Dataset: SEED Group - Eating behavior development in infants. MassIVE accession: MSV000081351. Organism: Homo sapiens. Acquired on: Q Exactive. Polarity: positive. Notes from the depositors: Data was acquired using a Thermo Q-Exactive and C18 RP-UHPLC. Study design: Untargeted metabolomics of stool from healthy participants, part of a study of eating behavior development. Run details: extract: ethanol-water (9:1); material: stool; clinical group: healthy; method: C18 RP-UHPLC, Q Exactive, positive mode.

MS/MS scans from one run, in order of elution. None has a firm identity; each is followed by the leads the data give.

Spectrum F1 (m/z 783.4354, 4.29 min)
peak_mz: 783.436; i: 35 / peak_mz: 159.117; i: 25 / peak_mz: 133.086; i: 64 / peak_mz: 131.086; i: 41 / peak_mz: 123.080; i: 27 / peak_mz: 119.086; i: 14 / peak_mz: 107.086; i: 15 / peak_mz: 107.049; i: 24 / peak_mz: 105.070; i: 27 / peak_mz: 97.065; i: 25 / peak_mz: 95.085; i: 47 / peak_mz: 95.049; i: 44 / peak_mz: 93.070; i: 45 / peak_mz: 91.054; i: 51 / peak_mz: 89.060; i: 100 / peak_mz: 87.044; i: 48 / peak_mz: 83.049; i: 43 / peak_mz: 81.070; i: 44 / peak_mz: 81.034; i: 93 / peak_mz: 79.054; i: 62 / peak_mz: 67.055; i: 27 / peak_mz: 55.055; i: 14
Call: Ion C35H68NaO17+, likely [M+Na]+ of C35H68O17; structure open. Another ion of the same compound would help confirm this.
Peak formulas, by exact mass: m/z 55.055 C4H7+; m/z 67.055 C5H7+; m/z 79.054 C6H7+; m/z 81.034 C5H5O+; m/z 81.070 C6H9+; m/z 83.049 C5H7O+; m/z 87.044 C4H7O2+; m/z 89.060 C4H9O2+; m/z 91.054 C7H7+; m/z 93.070 C7H9+; m/z 95.049 C6H7O+; m/z 95.085 C7H11+; m/z 97.065 C6H9O+; m/z 105.070 C8H9+; m/z 107.049 C7H7O+; m/z 107.086 C8H11+; m/z 119.086 C9H11+; m/z 123.080 C8H11O+; m/z 131.086 C10H11+; m/z 159.117 C12H15+; m/z 783.436 precursor

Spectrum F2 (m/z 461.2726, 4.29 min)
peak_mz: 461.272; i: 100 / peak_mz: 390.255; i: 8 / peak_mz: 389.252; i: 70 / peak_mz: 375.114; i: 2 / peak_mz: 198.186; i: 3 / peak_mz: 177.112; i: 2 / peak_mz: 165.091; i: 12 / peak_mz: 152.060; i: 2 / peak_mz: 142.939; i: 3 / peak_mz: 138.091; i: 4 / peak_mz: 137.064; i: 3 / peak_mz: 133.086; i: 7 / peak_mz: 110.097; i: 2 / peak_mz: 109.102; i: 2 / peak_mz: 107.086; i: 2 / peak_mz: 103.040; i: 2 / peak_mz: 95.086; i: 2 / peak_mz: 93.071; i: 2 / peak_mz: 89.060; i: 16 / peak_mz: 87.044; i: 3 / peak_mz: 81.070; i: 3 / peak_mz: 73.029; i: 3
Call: Ion C21H42NaO9+, likely [M+Na]+ of C21H42O9; structure open. Another ion of the same compound would help confirm this.
Peak formulas, by exact mass: m/z 73.029 C3H5O2+; m/z 89.060 C4H9O2+; m/z 165.091 C10H13O2+; m/z 389.252 C18H38NaO7+ loss of C3H4O2; m/z 461.272 precursor

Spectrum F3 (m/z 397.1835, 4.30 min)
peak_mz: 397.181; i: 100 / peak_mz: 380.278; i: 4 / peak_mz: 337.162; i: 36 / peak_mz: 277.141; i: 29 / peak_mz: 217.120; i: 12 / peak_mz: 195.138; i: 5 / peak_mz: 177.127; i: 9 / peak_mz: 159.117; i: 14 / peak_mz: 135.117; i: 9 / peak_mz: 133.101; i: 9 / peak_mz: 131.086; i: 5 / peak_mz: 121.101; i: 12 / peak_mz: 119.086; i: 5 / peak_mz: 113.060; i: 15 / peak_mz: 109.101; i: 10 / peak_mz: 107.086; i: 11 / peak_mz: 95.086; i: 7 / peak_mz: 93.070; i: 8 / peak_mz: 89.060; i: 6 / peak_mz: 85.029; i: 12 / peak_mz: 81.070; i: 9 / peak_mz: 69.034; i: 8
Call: Ion C18H30NaO8+, likely [M+Na]+ of C18H30O8; structure open. A better scan would help confirm this.
Peak formulas, by exact mass: m/z 69.034 C4H5O+; m/z 81.070 C6H9+; m/z 85.029 C4H5O2+; m/z 89.060 C4H9O2+; m/z 93.070 C7H9+; m/z 95.086 C7H11+; m/z 107.086 C8H11+; m/z 109.101 C8H13+; m/z 113.060 C6H9O2+; m/z 119.086 C9H11+; m/z 131.086 C10H11+; m/z 135.117 C10H15+; m/z 159.117 C12H15+; m/z 177.127 C12H17O+; m/z 195.138 C12H19O2+; m/z 217.120 C12H18NaO2+; m/z 277.141 C14H22NaO4+; m/z 337.162 C16H26NaO6+ loss of C2H4O2; m/z 397.181 precursor

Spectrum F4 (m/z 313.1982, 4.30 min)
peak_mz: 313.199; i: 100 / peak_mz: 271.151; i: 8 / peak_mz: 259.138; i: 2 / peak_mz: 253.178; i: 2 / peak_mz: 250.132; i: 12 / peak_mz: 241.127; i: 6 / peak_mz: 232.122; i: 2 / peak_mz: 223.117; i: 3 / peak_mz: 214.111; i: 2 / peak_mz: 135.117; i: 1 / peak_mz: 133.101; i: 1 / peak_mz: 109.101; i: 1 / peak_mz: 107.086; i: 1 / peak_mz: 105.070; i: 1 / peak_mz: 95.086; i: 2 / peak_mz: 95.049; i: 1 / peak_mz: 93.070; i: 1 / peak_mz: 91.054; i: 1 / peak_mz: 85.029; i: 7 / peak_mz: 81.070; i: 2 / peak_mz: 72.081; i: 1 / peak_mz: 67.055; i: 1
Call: Ion formula probably C15H30NaO5+. Another ion of the same compound would help confirm this.
Peak formulas, by exact mass: m/z 67.055 C5H7+; m/z 81.070 C6H9+; m/z 85.029 C4H5O2+; m/z 91.054 C7H7+; m/z 93.070 C7H9+; m/z 95.049 C6H7O+; m/z 95.086 C7H11+; m/z 105.070 C8H9+; m/z 107.086 C8H11+; m/z 109.101 C8H13+; m/z 135.117 C10H15+; m/z 253.178 C13H26NaO3+ loss of C2H4O2; m/z 271.151 C12H24NaO5+ loss of C3H6; m/z 313.199 precursor

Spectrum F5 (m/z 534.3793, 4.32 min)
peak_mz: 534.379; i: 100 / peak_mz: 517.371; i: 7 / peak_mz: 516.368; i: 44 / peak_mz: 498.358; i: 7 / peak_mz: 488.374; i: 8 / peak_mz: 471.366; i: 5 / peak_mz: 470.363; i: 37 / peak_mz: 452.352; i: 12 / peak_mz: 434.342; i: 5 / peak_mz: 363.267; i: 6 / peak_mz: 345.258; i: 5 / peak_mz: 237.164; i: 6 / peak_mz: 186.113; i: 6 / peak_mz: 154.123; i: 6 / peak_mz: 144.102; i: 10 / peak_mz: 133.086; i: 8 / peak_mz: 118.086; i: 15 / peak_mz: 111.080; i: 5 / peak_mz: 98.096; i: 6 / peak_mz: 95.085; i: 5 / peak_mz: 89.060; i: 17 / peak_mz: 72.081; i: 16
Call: Ion C31H52NO6+, likely [M+H]+ of C31H51NO6; structure open.
Structure candidates for C31H51NO6 [M+H]+, most likely first: 14% CC(C)C(NC(=O)CC=CCC(C)C1CCC2C3C(O)CC4CC(O)CCC4(C)C3CC(O)C12C)C(=O)O (in silico); 86% not listed
Peak formulas, by exact mass: m/z 72.081 C4H10N+; m/z 95.085 C7H11+; m/z 98.096 C6H12N+; m/z 111.080 C7H11O+; m/z 118.086 C5H12NO2+; m/z 144.102 C7H14NO2+; m/z 154.123 C9H16NO+; m/z 186.113 C9H16NO3+; m/z 237.164 C18H21+; m/z 434.342 C30H44NO+; m/z 452.352 C30H46NO2+ loss of CH6O4; m/z 470.363 C30H48NO3+ loss of CH2O2 + H2O; m/z 488.374 C30H50NO4+ loss of CH2O2; m/z 498.358 C31H48NO4+ loss of 2 H2O; m/z 516.368 C31H50NO5+ loss of H2O; m/z 534.379 precursor

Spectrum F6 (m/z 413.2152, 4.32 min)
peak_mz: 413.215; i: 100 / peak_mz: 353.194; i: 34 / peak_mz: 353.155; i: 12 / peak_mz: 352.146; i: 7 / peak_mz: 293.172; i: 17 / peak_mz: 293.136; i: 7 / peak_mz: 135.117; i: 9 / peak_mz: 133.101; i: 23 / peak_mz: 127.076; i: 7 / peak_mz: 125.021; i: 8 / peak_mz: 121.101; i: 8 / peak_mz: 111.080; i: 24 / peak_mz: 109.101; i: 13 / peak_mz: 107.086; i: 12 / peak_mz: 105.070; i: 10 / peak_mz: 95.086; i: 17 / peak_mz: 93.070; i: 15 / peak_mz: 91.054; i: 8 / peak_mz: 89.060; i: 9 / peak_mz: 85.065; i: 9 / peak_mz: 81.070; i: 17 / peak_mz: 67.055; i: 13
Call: Precursor loses C2H4O2 to 353.194. Small ions: 135.117 C10H15+, 127.076 C7H11O2+, 111.080 C7H11O+, 109.101 C8H13+, 107.086 C8H11+, 105.070 C8H9+, 95.086 C7H11+, 93.070 C7H9+, 91.054 C7H7+, 89.060 C4H9O2+, 85.065 C5H9O+, 81.070 C6H9+, 67.055 C5H7+. Often a marker: 91.054 (benzyl or tropylium), 89.060 (polyethylene glycol unit); isomers are possible. Formula: undetermined. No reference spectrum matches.

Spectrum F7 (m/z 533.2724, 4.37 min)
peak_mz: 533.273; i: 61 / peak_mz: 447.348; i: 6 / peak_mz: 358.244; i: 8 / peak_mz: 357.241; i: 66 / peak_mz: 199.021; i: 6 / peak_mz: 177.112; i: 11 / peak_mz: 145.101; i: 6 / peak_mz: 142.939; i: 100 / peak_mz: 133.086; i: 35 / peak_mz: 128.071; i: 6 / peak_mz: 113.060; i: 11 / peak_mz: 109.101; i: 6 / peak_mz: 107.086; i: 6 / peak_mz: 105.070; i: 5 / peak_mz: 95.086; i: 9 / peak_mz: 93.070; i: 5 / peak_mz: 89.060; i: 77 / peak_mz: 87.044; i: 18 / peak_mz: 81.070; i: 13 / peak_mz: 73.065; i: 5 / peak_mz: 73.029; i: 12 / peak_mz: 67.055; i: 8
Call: Ion C27H42NaO9+, likely [M+Na]+ of C27H42O9; structure open.
Peak formulas, by exact mass: m/z 67.055 C5H7+; m/z 73.029 C3H5O2+; m/z 73.065 C4H9O+; m/z 81.070 C6H9+; m/z 87.044 C4H7O2+; m/z 89.060 C4H9O2+; m/z 93.070 C7H9+; m/z 95.086 C7H11+; m/z 105.070 C8H9+; m/z 107.086 C8H11+; m/z 109.101 C8H13+; m/z 113.060 C6H9O2+; m/z 145.101 C11H13+; m/z 177.112 C8H17O4+; m/z 199.021 C6H8NaO6+; m/z 357.241 C21H34NaO3+; m/z 533.273 precursor

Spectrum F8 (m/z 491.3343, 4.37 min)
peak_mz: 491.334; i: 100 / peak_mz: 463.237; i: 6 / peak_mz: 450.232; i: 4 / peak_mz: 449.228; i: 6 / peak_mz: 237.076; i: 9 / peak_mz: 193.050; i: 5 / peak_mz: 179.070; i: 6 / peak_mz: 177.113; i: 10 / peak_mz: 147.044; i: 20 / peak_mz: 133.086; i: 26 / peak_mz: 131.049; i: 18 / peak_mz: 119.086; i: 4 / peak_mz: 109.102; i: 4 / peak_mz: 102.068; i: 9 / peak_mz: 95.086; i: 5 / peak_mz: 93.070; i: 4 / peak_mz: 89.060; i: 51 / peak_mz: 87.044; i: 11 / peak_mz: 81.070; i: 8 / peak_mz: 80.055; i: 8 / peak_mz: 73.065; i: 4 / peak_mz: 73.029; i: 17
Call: Ion C27H48NaO6+, likely [M+Na]+ of C27H48O6; structure open.
Peak formulas, by exact mass: m/z 73.029 C3H5O2+; m/z 73.065 C4H9O+; m/z 81.070 C6H9+; m/z 87.044 C4H7O2+; m/z 93.070 C7H9+; m/z 95.086 C7H11+; m/z 109.102 C8H13+; m/z 119.086 C9H11+; m/z 131.049 C9H7O+; m/z 147.044 C9H7O2+; m/z 179.070 C10H11O3+; m/z 193.050 C10H9O4+; m/z 491.334 precursor

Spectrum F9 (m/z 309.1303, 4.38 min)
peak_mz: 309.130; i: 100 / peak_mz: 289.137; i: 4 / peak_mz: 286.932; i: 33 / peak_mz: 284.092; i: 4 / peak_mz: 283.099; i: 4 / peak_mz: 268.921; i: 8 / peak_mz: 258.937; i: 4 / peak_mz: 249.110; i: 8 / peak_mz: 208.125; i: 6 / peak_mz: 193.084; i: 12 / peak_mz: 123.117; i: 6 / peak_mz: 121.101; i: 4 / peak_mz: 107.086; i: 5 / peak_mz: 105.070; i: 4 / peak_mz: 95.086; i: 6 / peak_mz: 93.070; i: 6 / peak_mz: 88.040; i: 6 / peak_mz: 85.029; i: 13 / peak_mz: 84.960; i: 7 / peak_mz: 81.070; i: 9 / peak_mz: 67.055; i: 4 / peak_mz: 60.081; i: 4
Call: Ion formula probably C14H22NaO6+.
Peak formulas, by exact mass: m/z 67.055 C5H7+; m/z 81.070 C6H9+; m/z 85.029 C4H5O2+; m/z 93.070 C7H9+; m/z 95.086 C7H11+; m/z 105.070 C8H9+; m/z 107.086 C8H11+; m/z 123.117 C9H15+; m/z 193.084 C9H14NaO3+; m/z 249.110 C12H18NaO4+ loss of C2H4O2; m/z 309.130 precursor

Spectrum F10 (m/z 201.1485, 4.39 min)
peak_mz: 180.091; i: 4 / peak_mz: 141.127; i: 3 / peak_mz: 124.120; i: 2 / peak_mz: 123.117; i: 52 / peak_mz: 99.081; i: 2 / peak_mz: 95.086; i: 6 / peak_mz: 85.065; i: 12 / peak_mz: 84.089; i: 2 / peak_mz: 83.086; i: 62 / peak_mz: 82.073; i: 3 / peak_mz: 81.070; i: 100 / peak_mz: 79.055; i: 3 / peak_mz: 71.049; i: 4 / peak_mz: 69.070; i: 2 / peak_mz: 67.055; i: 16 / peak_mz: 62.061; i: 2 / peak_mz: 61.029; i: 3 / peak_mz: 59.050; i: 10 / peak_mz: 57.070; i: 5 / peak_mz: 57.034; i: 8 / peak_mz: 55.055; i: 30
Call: Ion C11H21O3+, likely [M+H]+ of C11H20O3; structure open.
Peak formulas, by exact mass: m/z 55.055 C4H7+; m/z 57.034 C3H5O+; m/z 57.070 C4H9+; m/z 59.050 C3H7O+; m/z 67.055 C5H7+; m/z 71.049 C4H7O+; m/z 81.070 C6H9+; m/z 83.086 C6H11+; m/z 85.065 C5H9O+; m/z 95.086 C7H11+; m/z 123.117 C9H15+ loss of C2H6O3

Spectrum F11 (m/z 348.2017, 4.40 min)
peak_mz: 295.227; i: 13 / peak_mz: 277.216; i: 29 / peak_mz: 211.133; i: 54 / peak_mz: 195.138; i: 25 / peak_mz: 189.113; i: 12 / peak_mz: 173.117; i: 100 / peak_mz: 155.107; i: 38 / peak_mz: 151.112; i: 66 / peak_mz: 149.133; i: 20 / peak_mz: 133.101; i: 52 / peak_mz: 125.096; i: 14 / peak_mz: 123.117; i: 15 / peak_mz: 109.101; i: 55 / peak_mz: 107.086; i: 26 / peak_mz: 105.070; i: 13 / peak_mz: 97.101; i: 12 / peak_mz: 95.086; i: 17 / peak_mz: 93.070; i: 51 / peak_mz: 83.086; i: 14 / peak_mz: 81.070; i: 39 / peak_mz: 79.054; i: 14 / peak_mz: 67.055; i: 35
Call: Ion C16H30NO7+, likely [M+NH4]+ of C16H26O7; structure open.
Peak formulas, by exact mass: m/z 67.055 C5H7+; m/z 79.054 C6H7+; m/z 81.070 C6H9+; m/z 83.086 C6H11+; m/z 93.070 C7H9+; m/z 95.086 C7H11+; m/z 97.101 C7H13+; m/z 105.070 C8H9+; m/z 107.086 C8H11+; m/z 109.101 C8H13+; m/z 123.117 C9H15+; m/z 125.096 C8H13O+; m/z 149.133 C11H17+; m/z 151.112 C10H15O+; m/z 155.107 C9H15O2+; m/z 173.117 C9H17O3+; m/z 189.113 C9H17O4+; m/z 195.138 C12H19O2+; m/z 211.133 C12H19O3+

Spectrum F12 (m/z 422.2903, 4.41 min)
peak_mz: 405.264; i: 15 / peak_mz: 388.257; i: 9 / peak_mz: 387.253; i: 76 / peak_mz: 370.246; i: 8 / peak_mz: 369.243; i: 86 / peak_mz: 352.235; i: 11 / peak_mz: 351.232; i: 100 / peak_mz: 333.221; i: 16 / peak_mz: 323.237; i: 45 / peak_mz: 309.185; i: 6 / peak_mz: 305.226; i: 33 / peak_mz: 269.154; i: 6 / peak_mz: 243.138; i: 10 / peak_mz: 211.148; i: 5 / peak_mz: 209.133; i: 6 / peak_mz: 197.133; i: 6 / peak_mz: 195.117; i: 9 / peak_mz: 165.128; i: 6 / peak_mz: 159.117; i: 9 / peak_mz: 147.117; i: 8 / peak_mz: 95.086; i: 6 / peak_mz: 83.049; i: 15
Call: Tentatively 3a-7,12-diketo-cholanic-acid, CC(CCC(=O)O)C1CCC2C3C(=O)CC4CC(O)CCC4(C)C3CC(=O)C12C or a related isomer (C24H36O5, [M+NH4]+).
Structure candidates for C24H36O5 [M+NH4]+, most likely first: 34% 3a-7,12-diketo-cholanic-acid, CC(CCC(=O)O)C1CCC2C3C(=O)CC4CC(O)CCC4(C)C3CC(=O)C12C; 5% 3alpha-Hydroxy-1,7-dioxo-5beta-cholan-24-oic Acid, CC(CCC(=O)O)C1CCC2C3C(=O)CC4CC(O)CC(=O)C4(C)C3CCC12C; 3% CC(CCC(=O)O)C1CCC2C3CC(=O)C4CC(=O)CCC4(C)C3CC(O)C12C; 58% not listed
Peak formulas, by exact mass: m/z 83.049 C5H7O+; m/z 95.086 C7H11+; m/z 147.117 C11H15+; m/z 159.117 C12H15+; m/z 165.128 C11H17O+; m/z 195.117 C15H15+; m/z 197.133 C15H17+; m/z 209.133 C16H17+; m/z 211.148 C16H19+; m/z 305.226 C23H29+; m/z 309.185 C21H25O2+; m/z 323.237 C23H31O+ loss of CH9NO4; m/z 333.221 C24H29O+ loss of H11NO4; m/z 351.232 C24H31O2+ loss of H9NO3; m/z 369.243 C24H33O3+ loss of 2 H2O + NH3; m/z 387.253 C24H35O4+ loss of H2O + NH3; m/z 405.264 C24H37O5+ loss of NH3

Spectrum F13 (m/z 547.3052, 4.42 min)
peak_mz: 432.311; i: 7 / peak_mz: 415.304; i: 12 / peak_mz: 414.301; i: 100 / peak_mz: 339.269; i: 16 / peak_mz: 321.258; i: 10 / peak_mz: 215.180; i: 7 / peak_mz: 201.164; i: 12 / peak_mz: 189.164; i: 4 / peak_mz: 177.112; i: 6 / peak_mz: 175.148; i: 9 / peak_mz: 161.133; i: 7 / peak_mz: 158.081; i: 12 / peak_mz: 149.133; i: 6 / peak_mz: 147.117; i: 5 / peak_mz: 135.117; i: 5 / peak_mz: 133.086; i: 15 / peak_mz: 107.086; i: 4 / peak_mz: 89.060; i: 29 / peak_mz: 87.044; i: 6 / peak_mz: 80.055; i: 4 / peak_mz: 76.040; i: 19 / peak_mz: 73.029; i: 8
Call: Composition C26H47N2O8S+; not identified further. Class: Steroids and steroid derivatives.
Peak formulas, by exact mass: m/z 73.029 C3H5O2+; m/z 76.040 C2H6NO2+; m/z 87.044 C4H7O2+; m/z 89.060 C4H9O2+; m/z 107.086 C8H11+; m/z 135.117 C10H15+; m/z 147.117 C11H15+; m/z 149.133 C11H17+; m/z 158.081 C7H12NO3+; m/z 161.133 C12H17+; m/z 175.148 C13H19+; m/z 177.112 C8H17O4+; m/z 201.164 C15H21+; m/z 215.180 C16H23+; m/z 339.269 C24H35O+

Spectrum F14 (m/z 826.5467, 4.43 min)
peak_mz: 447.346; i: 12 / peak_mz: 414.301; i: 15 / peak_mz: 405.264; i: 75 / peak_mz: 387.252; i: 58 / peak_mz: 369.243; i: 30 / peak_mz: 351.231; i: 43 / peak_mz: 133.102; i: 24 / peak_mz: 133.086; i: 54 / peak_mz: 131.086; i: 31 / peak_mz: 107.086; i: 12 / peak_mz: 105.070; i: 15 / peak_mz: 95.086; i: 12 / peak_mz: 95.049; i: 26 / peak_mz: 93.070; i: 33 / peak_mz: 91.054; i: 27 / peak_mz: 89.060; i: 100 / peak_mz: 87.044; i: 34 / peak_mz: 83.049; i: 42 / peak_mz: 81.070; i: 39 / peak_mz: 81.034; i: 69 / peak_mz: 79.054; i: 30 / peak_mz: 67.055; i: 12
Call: Ion formula probably C48H76NO10+. Another ion of the same compound would help confirm this.
Peak formulas, by exact mass: m/z 67.055 C5H7+; m/z 79.054 C6H7+; m/z 81.034 C5H5O+; m/z 81.070 C6H9+; m/z 83.049 C5H7O+; m/z 87.044 C4H7O2+; m/z 91.054 C7H7+; m/z 93.070 C7H9+; m/z 95.049 C6H7O+; m/z 95.086 C7H11+; m/z 105.070 C8H9+; m/z 107.086 C8H11+; m/z 131.086 C10H11+; m/z 351.231 C24H31O2+; m/z 369.243 C24H33O3+; m/z 387.252 C24H35O4+; m/z 405.264 C24H37O5+; m/z 414.301 C26H40NO3+; m/z 447.346 C28H47O4+

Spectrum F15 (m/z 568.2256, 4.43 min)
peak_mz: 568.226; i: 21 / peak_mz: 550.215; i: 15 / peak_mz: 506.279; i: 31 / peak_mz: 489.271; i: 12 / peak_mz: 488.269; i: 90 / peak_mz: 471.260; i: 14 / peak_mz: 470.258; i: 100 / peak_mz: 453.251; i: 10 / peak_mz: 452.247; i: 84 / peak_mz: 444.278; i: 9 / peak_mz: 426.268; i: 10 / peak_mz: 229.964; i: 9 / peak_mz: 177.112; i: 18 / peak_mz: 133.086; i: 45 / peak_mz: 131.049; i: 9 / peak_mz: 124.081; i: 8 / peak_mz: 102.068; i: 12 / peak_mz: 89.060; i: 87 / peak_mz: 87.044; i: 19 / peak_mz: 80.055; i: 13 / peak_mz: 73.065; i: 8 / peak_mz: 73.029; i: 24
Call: Precursor loses H2O to 550.215, SO3 to 488.269. Small ions: 89.060 C4H9O2+, 87.044 C4H7O2+, 73.065 C4H9O+, 73.029 C3H5O2+. Often a marker: 89.060 (polyethylene glycol unit); isomers are possible. Formula candidates: C24H44NO8P2S+ (86% of fragment height). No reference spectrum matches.

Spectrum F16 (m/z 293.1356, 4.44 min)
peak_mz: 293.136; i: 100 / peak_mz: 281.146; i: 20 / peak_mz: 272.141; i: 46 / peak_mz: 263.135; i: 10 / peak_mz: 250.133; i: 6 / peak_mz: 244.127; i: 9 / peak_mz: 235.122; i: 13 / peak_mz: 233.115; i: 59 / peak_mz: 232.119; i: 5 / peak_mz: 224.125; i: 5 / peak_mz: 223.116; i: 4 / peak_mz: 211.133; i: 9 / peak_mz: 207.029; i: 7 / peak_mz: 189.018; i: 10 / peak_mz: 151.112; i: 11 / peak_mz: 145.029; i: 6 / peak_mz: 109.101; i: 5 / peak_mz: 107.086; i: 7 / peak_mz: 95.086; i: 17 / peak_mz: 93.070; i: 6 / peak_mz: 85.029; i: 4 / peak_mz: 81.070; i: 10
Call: Ion formula probably C14H22NaO5+.
Structure candidates for C14H22O5 [M+Na]+, most likely first: 14% CC(=O)OCC1C2(C)CCC(O2)C1(C)COC(C)=O; 8% CC(=O)OC1OC2(C)CCC3C(C)CCCC13OO2; 6% CC(=O)OC1OC2(C)CCC3(C)CCCCC13OO2; 72% not listed
Peak formulas, by exact mass: m/z 81.070 C6H9+; m/z 85.029 C4H5O2+; m/z 93.070 C7H9+; m/z 95.086 C7H11+; m/z 107.086 C8H11+; m/z 109.101 C8H13+; m/z 145.029 C9H5O2+; m/z 151.112 C10H15O+; m/z 211.133 C12H19O3+ loss of C2H3NaO2; m/z 233.115 C12H18NaO3+ loss of C2H4O2; m/z 293.136 precursor

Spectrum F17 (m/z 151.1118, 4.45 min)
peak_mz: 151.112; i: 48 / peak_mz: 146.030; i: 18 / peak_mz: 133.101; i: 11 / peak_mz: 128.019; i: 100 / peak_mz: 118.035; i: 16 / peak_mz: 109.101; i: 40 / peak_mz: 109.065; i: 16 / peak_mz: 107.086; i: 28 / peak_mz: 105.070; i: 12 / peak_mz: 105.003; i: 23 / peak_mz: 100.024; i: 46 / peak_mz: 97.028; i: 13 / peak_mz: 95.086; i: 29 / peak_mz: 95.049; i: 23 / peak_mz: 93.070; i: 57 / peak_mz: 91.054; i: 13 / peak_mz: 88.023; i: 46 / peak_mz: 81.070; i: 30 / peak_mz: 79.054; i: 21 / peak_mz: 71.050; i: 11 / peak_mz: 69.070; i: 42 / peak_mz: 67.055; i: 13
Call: Composition C10H15O+; not identified further.
Peak formulas, by exact mass: m/z 67.055 C5H7+ loss of C5H8O; m/z 69.070 C5H9+ loss of C5H6O; m/z 71.050 C4H7O+ loss of C6H8; m/z 79.054 C6H7+ loss of C4H8O; m/z 81.070 C6H9+ loss of C4H6O; m/z 91.054 C7H7+ loss of C3H8O; m/z 93.070 C7H9+ loss of C3H6O; m/z 95.049 C6H7O+ loss of C4H8; m/z 95.086 C7H11+ loss of C3H4O; m/z 105.070 C8H9+ loss of C2H6O; m/z 107.086 C8H11+ loss of C2H4O; m/z 109.065 C7H9O+ loss of C3H6; m/z 109.101 C8H13+ loss of C2H2O; m/z 151.112 precursor

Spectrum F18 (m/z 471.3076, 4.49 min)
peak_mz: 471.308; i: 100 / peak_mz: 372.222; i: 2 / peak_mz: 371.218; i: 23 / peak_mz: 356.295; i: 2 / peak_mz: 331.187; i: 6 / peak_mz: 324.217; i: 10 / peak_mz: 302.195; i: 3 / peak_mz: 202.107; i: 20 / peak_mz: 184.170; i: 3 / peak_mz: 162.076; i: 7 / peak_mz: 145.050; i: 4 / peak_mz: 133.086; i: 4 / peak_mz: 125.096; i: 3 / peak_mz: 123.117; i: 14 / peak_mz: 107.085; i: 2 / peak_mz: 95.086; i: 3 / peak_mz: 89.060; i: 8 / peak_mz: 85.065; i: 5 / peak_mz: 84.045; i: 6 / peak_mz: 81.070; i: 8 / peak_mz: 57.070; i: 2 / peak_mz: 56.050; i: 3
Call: Ion formula probably C24H43N2O7+.
Peak formulas, by exact mass: m/z 56.050 C3H6N+; m/z 57.070 C4H9+; m/z 81.070 C6H9+; m/z 84.045 C4H6NO+; m/z 85.065 C5H9O+; m/z 95.086 C7H11+; m/z 107.085 C8H11+; m/z 123.117 C9H15+; m/z 125.096 C8H13O+; m/z 145.050 C6H9O4+; m/z 162.076 C6H12NO4+; m/z 184.170 C11H22NO+; m/z 202.107 C9H16NO4+; m/z 302.195 C15H28NO5+; m/z 324.217 C18H30NO4+; m/z 331.187 C15H27N2O6+; m/z 371.218 C18H31N2O6+; m/z 471.308 precursor

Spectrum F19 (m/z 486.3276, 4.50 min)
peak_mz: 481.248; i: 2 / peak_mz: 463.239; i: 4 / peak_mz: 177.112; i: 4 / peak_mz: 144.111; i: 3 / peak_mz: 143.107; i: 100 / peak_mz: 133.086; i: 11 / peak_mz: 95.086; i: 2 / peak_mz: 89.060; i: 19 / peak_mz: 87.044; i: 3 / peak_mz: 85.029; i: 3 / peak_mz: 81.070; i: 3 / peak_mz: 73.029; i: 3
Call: Tentatively CCCCCC(=O)OCCOCCOCCOCCOCCOCCOCCOCCO (C22H44O10, [M+NH4]+).
Structure candidates for C22H44O10 [M+NH4]+, most likely first: 52% CCCCCC(=O)OCCOCCOCCOCCOCCOCCOCCOCCO; 48% not listed
Peak formulas, by exact mass: m/z 89.060 C4H9O2+; m/z 143.107 C8H15O2+

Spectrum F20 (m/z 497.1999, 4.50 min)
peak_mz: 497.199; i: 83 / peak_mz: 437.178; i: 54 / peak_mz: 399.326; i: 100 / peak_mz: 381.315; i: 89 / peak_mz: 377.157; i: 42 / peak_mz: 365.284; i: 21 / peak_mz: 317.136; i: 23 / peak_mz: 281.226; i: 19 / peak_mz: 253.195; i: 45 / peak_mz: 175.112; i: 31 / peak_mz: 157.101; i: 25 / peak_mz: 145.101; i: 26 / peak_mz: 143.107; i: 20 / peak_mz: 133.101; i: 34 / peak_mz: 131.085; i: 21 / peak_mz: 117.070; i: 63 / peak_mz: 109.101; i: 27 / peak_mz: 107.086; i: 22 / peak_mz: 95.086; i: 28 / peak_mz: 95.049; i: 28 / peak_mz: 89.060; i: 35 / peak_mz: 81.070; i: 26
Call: Ion formula probably C22H34NaO11+. A better scan would help confirm this.
Peak formulas, by exact mass: m/z 81.070 C6H9+; m/z 89.060 C4H9O2+; m/z 95.049 C6H7O+; m/z 95.086 C7H11+; m/z 107.086 C8H11+; m/z 109.101 C8H13+; m/z 117.070 C9H9+; m/z 131.085 C10H11+; m/z 143.107 C8H15O2+; m/z 145.101 C11H13+; m/z 157.101 C12H13+; m/z 175.112 C12H15O+; m/z 253.195 C19H25+; m/z 317.136 C16H22NaO5+; m/z 377.157 C18H26NaO7+; m/z 437.178 C20H30NaO9+ loss of C2H4O2; m/z 497.199 precursor

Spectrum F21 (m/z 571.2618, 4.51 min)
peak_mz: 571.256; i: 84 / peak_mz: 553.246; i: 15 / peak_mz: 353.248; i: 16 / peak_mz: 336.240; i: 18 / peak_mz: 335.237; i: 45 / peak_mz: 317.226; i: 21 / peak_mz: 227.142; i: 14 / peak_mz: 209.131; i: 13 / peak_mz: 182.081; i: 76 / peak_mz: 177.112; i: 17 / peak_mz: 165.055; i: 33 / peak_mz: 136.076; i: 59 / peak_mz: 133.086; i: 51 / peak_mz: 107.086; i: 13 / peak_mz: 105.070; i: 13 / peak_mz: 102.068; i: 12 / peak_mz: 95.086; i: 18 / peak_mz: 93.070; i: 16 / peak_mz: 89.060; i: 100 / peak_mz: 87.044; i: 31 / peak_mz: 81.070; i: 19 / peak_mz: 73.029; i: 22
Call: Small ions: 136.076 C8H10NO+, 107.086 C8H11+, 105.070 C8H9+, 95.086 C7H11+, 93.070 C7H9+, 89.060 C4H9O2+, 87.044 C4H7O2+, 81.070 C6H9+, 73.029 C3H5O2+. Often a marker: 136.076 (tyrosine immonium), 89.060 (polyethylene glycol unit); isomers are possible. Formula: undetermined. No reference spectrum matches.

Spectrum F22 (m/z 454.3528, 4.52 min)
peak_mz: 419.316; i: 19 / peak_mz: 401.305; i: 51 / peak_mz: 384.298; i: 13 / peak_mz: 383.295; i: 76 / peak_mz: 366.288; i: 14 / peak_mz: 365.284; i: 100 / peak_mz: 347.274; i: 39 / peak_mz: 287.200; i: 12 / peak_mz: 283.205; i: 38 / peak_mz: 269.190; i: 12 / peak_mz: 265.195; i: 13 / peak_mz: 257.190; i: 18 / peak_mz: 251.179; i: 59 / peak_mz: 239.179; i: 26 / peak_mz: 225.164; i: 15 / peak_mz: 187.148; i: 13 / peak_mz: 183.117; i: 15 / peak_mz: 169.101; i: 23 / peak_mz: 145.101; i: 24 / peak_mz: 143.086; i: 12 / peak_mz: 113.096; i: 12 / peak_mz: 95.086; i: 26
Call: Ion C26H48NO5+, likely [M+NH4]+ of C26H44O5; structure open.
Peak formulas, by exact mass: m/z 95.086 C7H11+; m/z 113.096 C7H13O+; m/z 143.086 C11H11+; m/z 145.101 C11H13+; m/z 169.101 C13H13+; m/z 183.117 C14H15+; m/z 187.148 C14H19+; m/z 225.164 C17H21+; m/z 239.179 C18H23+; m/z 365.284 C26H37O+ loss of H11NO4; m/z 383.295 C26H39O2+ loss of H9NO3; m/z 401.305 C26H41O3+ loss of 2 H2O + NH3; m/z 419.316 C26H43O4+ loss of H2O + NH3
